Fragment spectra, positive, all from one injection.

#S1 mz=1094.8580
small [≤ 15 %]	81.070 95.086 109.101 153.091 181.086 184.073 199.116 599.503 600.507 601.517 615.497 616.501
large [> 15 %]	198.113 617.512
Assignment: Low-mass fragments fit 109.101 C8H13+, 95.086 C7H11+, 81.070 C6H9+. Formula: undetermined. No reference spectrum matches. Retention 582 s.

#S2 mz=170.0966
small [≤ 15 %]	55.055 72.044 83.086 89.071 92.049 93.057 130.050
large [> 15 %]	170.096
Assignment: The ion is C12H12N+. Retention 576 s.

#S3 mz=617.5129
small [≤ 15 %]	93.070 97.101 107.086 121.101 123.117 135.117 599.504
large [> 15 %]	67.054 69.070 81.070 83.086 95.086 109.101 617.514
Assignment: Ion formula probably C39H69O5+. Confidence 0.70. Retention 582 s.
Fragment ions: 67.054: C5H7+ | 69.070: C5H9+ | 81.070: C6H9+ | 83.086: C6H11+ | 93.070: C7H9+ | 95.086: C7H11+ | 97.101: C7H13+ | 107.086: C8H11+ | 109.101: C8H13+ | 121.101: C9H13+ | 123.117: C9H15+ | 135.117: C10H15+ | 599.504: C39H67O4+ (H2O lost) | 617.514: precursor

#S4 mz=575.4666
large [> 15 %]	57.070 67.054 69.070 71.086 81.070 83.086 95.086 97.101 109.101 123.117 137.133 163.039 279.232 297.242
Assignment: Ion formula probably C36H63O5+. A better scan would help confirm this. Confidence 0.82. Retention 583 s.
Fragment ions: 57.070: C4H9+ | 67.054: C5H7+ | 69.070: C5H9+ | 71.086: C5H11+ | 81.070: C6H9+ | 83.086: C6H11+ | 95.086: C7H11+ | 97.101: C7H13+ | 109.101: C8H13+ | 123.117: C9H15+ | 137.133: C10H17+ | 163.039: C9H7O3+ | 279.232: C18H31O2+ | 297.242: C18H33O3+

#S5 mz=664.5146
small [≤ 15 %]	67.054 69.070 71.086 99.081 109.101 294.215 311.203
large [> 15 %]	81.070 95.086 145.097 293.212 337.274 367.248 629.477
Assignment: Likely formula C39H66O7 ([M+NH4]+, ion C39H70NO7+). Confidence 0.81. Retention 579 s.
Fragment ions: 67.054: C5H7+ | 69.070: C5H9+ | 71.086: C5H11+ | 81.070: C6H9+ | 95.086: C7H11+ | 99.081: C6H11O+ | 109.101: C8H13+ | 293.212: C18H29O3+ | 337.274: C21H37O3+ | 367.248: C21H35O5+ | 629.477: C39H65O6+ (H2O + NH3 lost)

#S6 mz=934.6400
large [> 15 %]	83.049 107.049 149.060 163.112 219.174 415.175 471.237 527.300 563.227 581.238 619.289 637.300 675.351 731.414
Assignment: [M+NH4]+ of C56H84O10, probably CC(C)(C)c1cc(CCC(=O)OCC(CO)(COC(=O)CCc2cc(C(C)(C)C)c(O)c(C(C)(C)C)c2)COC(=O)CCc2cc(C(C)(C)C)c(O)c(C(C)(C)C)c2)cc(C(C)(C)C)c1O. Confidence 0.75. Retention 576 s.
Fragment ions: 83.049: C5H7O+ | 107.049: C7H7O+ hydroxybenzyl | 149.060: C9H9O2+ | 163.112: C11H15O+ | 219.174: C15H23O+ from *Cc1cc(C(C)(C)C)c(O)c(C(C)(C)C)c1 | 415.175: C23H27O7+ | 471.237: C27H35O7+ | 527.300: C31H43O7+ | 581.238: C32H37O10+ | 637.300: C36H45O10+
Possible structures for C56H84O10 [M+NH4]+ (probability): CC(C)(C)c1cc(CCC(=O)OCC(CO)(COC(=O)CCc2cc(C(C)(C)C)c(O)c(C(C)(C)C)c2)COC(=O)CCc2cc(C(C)(C)C)c(O)c(C(C)(C)C)c2)cc(C(C)(C)C)c1O: 75% | something else: 25%

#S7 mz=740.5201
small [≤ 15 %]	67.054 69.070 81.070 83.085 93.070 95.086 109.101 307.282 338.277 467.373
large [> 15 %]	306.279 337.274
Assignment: Likely formula C41H74NO8P ([M+H]+, ion C41H75NO8P+). Class: Glycerophospholipids. Confidence 0.97. Retention 582 s.
Fragment ions: 67.054: C5H7+ | 81.070: C6H9+ | 95.086: C7H11+ | 109.101: C8H13+ | 306.279: C20H36NO+ | 337.274: C21H37O3+
Possible structures for C41H74NO8P [M+H]+ (probability): LNAPE 18:2/N-18:2, CCCCCC=CCC=CCCCCCCCC(=O)NCCOP(=O)(O)OCC(O)COC(=O)CCCCCCCC=CCC=CCCCCC: 30% | something else: 70%

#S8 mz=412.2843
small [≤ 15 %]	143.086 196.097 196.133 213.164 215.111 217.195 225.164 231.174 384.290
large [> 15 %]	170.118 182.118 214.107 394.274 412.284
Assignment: The ion is C26H38NO3+. Class: Prenol lipids. Confidence 0.99. Retention 584 s.
Fragment ions: 143.086: C11H11+ | 170.118: C9H16NO2+ | 182.118: C10H16NO2+ | 196.097: C10H14NO3+ | 196.133: C11H18NO2+ | 213.164: C16H21+ | 217.195: C16H25+ | 225.164: C17H21+ | 231.174: C16H23O+ | 384.290: C25H38NO2+ (CO lost) | 394.274: C26H36NO2+ (H2O lost) | 412.284: precursor

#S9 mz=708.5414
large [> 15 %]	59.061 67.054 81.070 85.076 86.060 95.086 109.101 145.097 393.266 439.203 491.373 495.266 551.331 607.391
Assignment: Ion formula probably C41H74NO8+. Confidence 0.69. Retention 576 s.
Fragment ions: 67.054: C5H7+ | 81.070: C6H9+ | 95.086: C7H11+ | 109.101: C8H13+ | 491.373: C30H51O5+

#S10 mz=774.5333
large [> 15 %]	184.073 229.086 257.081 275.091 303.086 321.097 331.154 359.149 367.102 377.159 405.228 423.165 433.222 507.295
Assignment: Formula: undetermined. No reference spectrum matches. Retention 578 s.

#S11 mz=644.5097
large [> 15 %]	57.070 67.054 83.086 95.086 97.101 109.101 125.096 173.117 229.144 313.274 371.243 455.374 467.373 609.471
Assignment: Ion formula probably C36H70NO8+. Retention 574 s.
Fragment ions: 57.070: C4H9+ | 67.054: C5H7+ | 83.086: C6H11+ | 95.086: C7H11+ | 97.101: C7H13+ | 109.101: C8H13+ | 125.096: C8H13O+ | 173.117: C9H17O3+ | 229.144: C12H21O4+ | 313.274: C19H37O3+ | 371.243: C20H35O6+ | 455.374: C27H51O5+ | 467.373: C28H51O5+ | 609.471: C36H65O7+ (H2O + NH3 lost)

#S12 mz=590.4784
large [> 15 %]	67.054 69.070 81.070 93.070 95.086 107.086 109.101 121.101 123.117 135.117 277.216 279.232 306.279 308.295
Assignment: Ion formula probably C36H64NO5+. Confidence 0.53. Retention 580 s.
Fragment ions: 67.054: C5H7+ | 69.070: C5H9+ | 81.070: C6H9+ | 93.070: C7H9+ | 95.086: C7H11+ | 107.086: C8H11+ | 109.101: C8H13+ | 121.101: C9H13+ | 123.117: C9H15+ | 135.117: C10H15+ | 277.216: C18H29O2+ | 279.232: C18H31O2+ | 306.279: C20H36NO+ | 308.295: C20H38NO+

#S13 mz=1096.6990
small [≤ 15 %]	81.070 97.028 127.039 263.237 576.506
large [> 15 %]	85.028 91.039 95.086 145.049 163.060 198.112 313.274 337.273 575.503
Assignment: Low-mass fragments fit 163.060 C6H11O5+, 145.049 C6H9O4+, 127.039 C6H7O3+, 97.028 C5H5O2+, 95.086 C7H11+, 91.039 C3H7O3+, 85.028 C4H5O2+, 81.070 C6H9+. Possible markers: 163.060 (hexose oxonium). Formula: undetermined. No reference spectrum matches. Retention 579 s.

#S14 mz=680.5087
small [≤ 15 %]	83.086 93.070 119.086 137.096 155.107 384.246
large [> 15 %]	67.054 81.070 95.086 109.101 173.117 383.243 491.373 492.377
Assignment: Ion formula probably C39H70NO8+. Retention 576 s.
Fragment ions: 67.054: C5H7+ | 81.070: C6H9+ | 83.086: C6H11+ | 93.070: C7H9+ | 95.086: C7H11+ | 109.101: C8H13+ | 119.086: C9H11+ | 137.096: C9H13O+ | 155.107: C9H15O2+ | 173.117: C9H17O3+ | 383.243: C21H35O6+ | 491.373: C30H51O5+

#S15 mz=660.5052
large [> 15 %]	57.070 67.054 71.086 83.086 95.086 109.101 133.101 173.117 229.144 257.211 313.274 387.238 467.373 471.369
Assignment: Tentatively CCCCCCCCCCCCCC(=O)OCC(COC(=O)CCC(=O)OCO)OC(=O)CCCCCCCCCCCCC or a related isomer (C36H66O9, [M+NH4]+). Confidence 0.50. Retention 575 s.
Fragment ions: 57.070: C4H9+ | 67.054: C5H7+ | 71.086: C5H11+ | 83.086: C6H11+ | 95.086: C7H11+ | 109.101: C8H13+ | 133.101: C10H13+ | 173.117: C9H17O3+ | 229.144: C12H21O4+ | 257.211: C15H29O3+ | 313.274: C19H37O3+ | 387.238: C20H35O7+ | 467.373: C28H51O5+ | 471.369: C27H51O6+

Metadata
Acquired on: Q Exactive
Sample metadata: run type: medium control; material: fungal culture extract; extract: ethyl acetate; time: 3 weeks; method: C18 reverse phase, positive ESI, Q Exactive
Data set: Chemical and Genetic Fungal Diversity
Repository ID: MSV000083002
